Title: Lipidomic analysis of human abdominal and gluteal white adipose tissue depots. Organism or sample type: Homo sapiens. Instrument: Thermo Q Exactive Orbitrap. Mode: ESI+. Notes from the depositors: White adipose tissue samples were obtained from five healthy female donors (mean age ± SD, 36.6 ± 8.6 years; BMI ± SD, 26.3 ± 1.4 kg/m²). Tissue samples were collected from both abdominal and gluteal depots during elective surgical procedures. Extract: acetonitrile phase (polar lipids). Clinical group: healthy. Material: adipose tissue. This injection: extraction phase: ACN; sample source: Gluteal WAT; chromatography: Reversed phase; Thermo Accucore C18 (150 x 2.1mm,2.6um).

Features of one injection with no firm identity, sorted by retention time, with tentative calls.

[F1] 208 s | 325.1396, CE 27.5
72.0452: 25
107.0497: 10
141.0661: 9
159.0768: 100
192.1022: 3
Best ion formula, uncertain: C15H21N2O6+. Possibly formed in the source. (p = 0.85).
Peak formulas, by exact mass: m/z 159.0768 C6H11N2O3+ | m/z 141.0661 C6H9N2O2+ | m/z 107.0497 C7H7O+ | m/z 72.0452 C3H6NO+

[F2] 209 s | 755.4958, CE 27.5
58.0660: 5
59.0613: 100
Best ion formula, uncertain: C42H67N4O8+. Another ion of the same compound would help confirm this. (p = 0.90).
Peak formulas, by exact mass: m/z 59.0613 C2H7N2+ | m/z 58.0660 C3H8N+

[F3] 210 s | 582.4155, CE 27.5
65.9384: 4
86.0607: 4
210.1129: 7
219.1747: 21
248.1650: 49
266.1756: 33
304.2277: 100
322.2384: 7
Likely CC(C)(C)c1cc(CCC(=O)NCCOC(=O)CCc2cc(C(C)(C)C)c(O)c(C(C)(C)C)c2)cc(C(C)(C)C)c1O (C36H55NO5, [M+H]+). (p = 0.75).
Possible structures for C36H55NO5 [M+H]+ (probability): CC(C)(C)c1cc(CCC(=O)NCCOC(=O)CCc2cc(C(C)(C)C)c(O)c(C(C)(C)C)c2)cc(C(C)(C)C)c1O 0.75 | not listed 0.25
Peak formulas, by exact mass: m/z 322.2384 C19H32NO3+ | m/z 304.2277 C19H30NO2+ from *CCNC(=O)CCc1cc(C(C)(C)C)c(O)c(C(C)(C)C)c1 | m/z 266.1756 C15H24NO3+ | m/z 248.1650 C15H22NO2+ | m/z 219.1747 C15H23O+ from *Cc1cc(C(C)(C)C)c(O)c(C(C)(C)C)c1 | m/z 210.1129 C11H16NO3+

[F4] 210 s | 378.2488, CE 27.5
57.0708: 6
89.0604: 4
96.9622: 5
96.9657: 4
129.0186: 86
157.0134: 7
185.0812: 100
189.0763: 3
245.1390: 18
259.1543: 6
Likely Tributyl citrate, CCCCOC(=O)CC(O)(CC(=O)OCCCC)C(=O)OCCCC (C18H32O7, [M+NH4]+). Likely class: Carboxylic acids and derivatives. (p = 0.73).
Possible structures for C18H32O7 [M+NH4]+ (probability): Tributyl citrate, CCCCOC(=O)CC(O)(CC(=O)OCCCC)C(=O)OCCCC 0.73 | tris(2-methylpropyl) 2-hydroxypropane-1,2,3-tricarboxylate, CC(C)COC(=O)CC(O)(CC(=O)OCC(C)C)C(=O)OCC(C)C 0.05 | dibutyl 2-(1-butylperoxyethenyl)-2-hydroxybutanedioate, C=C(OOCCCC)C(O)(CC(=O)OCCCC)C(=O)OCCCC 0.03 | not listed 0.19
Peak formulas, by exact mass: m/z 259.1543 C13H23O5+ | m/z 245.1390 C12H21O5+ from *C(O)(CC(=O)OCCCC)C(=O)OCCCC | m/z 185.0812 C9H13O4+ | m/z 157.0134 C6H5O5+ | m/z 129.0186 C5H5O4+ | m/z 89.0604 C4H9O2+ | m/z 57.0708 C4H9+ from *CCCC

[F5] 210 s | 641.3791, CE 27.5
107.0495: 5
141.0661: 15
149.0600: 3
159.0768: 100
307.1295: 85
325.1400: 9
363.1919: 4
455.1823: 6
Ion C36H53N2O8+, likely [M+H]+ of C36H52N2O8; structure open. (p = 0.74).
Peak formulas, by exact mass: m/z 455.1823 C24H27N2O7+ | m/z 363.1919 C19H27N2O5+ | m/z 325.1400 C15H21N2O6+ | m/z 307.1295 C15H19N2O5+ | m/z 159.0768 C6H11N2O3+ | m/z 141.0661 C6H9N2O2+ | m/z 107.0495 C7H7O+

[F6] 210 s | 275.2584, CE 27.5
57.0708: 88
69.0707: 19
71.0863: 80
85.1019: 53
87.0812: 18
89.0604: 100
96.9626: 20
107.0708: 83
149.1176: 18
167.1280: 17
[M+H]+ of C16H34O3; a weak lead is 2-(2-dodecoxyethoxy)ethanol, CCCCCCCCCCCCOCCOCCO or something close to it. (p = 0.59).
Possible structures for C16H34O3 [M+H]+ (probability): 2-(2-dodecoxyethoxy)ethanol, CCCCCCCCCCCCOCCOCCO 0.59 | not listed 0.41
Peak formulas, by exact mass: m/z 149.1176 C7H17O3+ | m/z 107.0708 C4H11O3+ | m/z 87.0812 C5H11O+ | m/z 85.1019 C6H13+ | m/z 71.0863 C5H11+ | m/z 69.0707 C5H9+ | m/z 57.0708 C4H9+

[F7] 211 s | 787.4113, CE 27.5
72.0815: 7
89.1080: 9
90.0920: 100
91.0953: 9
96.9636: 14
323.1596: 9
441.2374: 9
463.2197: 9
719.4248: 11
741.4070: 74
Losses from the precursor: CH2O2 to 741.4070. By mass alone: 90.0920 C4H12NO+, 89.1080 C4H13N2+, 72.0815 C4H10N+.

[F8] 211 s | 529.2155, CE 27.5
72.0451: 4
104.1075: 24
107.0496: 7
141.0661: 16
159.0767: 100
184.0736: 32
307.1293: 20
Formula candidates: C22H33N4O11+ (97% of fragment height). By mass alone: 159.0767 C6H11N2O3+, 141.0661 C6H9N2O2+, 107.0496 C7H7O+, 104.1075 C5H14NO+. Possible markers: 104.1075 (choline). The spectrum may be mixed.

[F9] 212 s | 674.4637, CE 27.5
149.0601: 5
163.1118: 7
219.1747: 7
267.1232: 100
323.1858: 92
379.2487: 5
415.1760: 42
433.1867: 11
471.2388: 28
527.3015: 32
Likely CC(C)(C)c1cc(CCC(=O)OCC(CO)(CO)COC(=O)CCc2cc(C(C)(C)C)c(O)c(C(C)(C)C)c2)cc(C(C)(C)C)c1O (C39H60O8, [M+NH4]+). Likely class: Benzene and substituted derivatives. (p = 0.77).
Possible structures for C39H60O8 [M+NH4]+ (probability): CC(C)(C)c1cc(CCC(=O)OCC(CO)(CO)COC(=O)CCc2cc(C(C)(C)C)c(O)c(C(C)(C)C)c2)cc(C(C)(C)C)c1O 0.77 | not listed 0.23
Peak formulas, by exact mass: m/z 433.1867 C23H29O8+ | m/z 379.2487 C22H35O5+ | m/z 323.1858 C18H27O5+ | m/z 267.1232 C14H19O5+ | m/z 219.1747 C15H23O+ from *Cc1cc(C(C)(C)C)c(O)c(C(C)(C)C)c1 | m/z 163.1118 C11H15O+ | m/z 149.0601 C9H9O2+

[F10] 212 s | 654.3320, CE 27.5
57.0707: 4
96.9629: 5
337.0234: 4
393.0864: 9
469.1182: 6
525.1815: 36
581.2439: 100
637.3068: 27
Best ion formula, uncertain: C33H54NO8P2+. (p = 0.58).
Possible structures for C33H50O8P2 [M+NH4]+ (probability): CC(C)(C)c1ccc(OP2(=O)OCC3(CO2)COP(=O)(Oc2ccc(C(C)(C)C)cc2C(C)(C)C)OC3)c(C(C)(C)C)c1 0.29 | not listed 0.71
Peak formulas, by exact mass: m/z 637.3068 C33H51O8P2+ (loss of NH3) | m/z 581.2439 C29H43O8P2+ (loss of C4H11N) | m/z 525.1815 C25H35O8P2+ | m/z 469.1182 C21H27O8P2+ | m/z 393.0864 C15H23O8P2+ | m/z 57.0707 C4H9+

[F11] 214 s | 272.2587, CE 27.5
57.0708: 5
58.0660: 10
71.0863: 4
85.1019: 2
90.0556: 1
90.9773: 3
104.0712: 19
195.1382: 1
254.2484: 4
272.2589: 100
[M+H]+ of C16H33NO2; a weak lead is 2-(Dodecyldimethylammonio)acetate, CCCCCCCCCCCC[N+](C)(C)CC(=O)[O-] or something close to it. Likely class: Carboxylic acids and derivatives. (p = 0.68).
Possible structures for C16H33NO2 [M+H]+ (probability): 2-(Dodecyldimethylammonio)acetate, CCCCCCCCCCCC[N+](C)(C)CC(=O)[O-] 0.68 | not listed 0.32
Peak formulas, by exact mass: m/z 272.2589 precursor | m/z 254.2484 C16H32NO+ (loss of H2O) | m/z 104.0712 C4H10NO2+ | m/z 90.0556 C3H8NO2+ | m/z 85.1019 C6H13+ | m/z 71.0863 C5H11+ | m/z 58.0660 C3H8N+ | m/z 57.0708 C4H9+

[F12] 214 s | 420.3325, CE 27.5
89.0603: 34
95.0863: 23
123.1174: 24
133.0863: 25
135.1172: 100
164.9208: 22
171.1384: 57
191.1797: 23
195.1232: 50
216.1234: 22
Best ion formula, uncertain: C22H46NO6+. (p = 0.62).
Peak formulas, by exact mass: m/z 216.1234 C10H18NO4+ | m/z 195.1232 C8H19O5+ | m/z 191.1797 C14H23+ | m/z 171.1384 C10H19O2+ | m/z 135.1172 C10H15+ | m/z 123.1174 C9H15+ | m/z 95.0863 C7H11+

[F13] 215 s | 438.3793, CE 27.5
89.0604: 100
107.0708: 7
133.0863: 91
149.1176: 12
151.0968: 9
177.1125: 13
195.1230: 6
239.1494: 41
Ion C23H52NO6+, likely [M+NH4]+ of C23H48O6; structure open. Likely class: Organooxygen compounds. (p = 0.89).
Possible structures for C23H48O6 [M+NH4]+ (probability): 2-[2-[2-[2-(2-tridecoxyethoxy)ethoxy]ethoxy]ethoxy]ethanol, CCCCCCCCCCCCCOCCOCCOCCOCCOCCO 0.13 | CCCCCCCCCCCC(C)OCCOCCOCCOCCOCCO (in silico) 0.08 | CCCCCCCC(CCCCC)OCCOCCOCCOCCOCCO 0.03 | not listed 0.76
Peak formulas, by exact mass: m/z 239.1494 C10H23O6+ | m/z 195.1230 C8H19O5+ | m/z 151.0968 C6H15O4+ | m/z 149.1176 C7H17O3+ | m/z 107.0708 C4H11O3+

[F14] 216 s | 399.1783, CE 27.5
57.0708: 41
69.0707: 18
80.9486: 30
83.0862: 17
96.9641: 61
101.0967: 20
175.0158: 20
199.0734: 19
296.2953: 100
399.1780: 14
The ion is C18H32KO7+. Another ion of the same compound would help confirm this.

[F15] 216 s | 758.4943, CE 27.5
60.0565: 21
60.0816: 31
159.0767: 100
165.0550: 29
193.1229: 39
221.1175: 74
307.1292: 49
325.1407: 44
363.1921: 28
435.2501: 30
By mass alone: 159.0767 C6H11N2O3+.
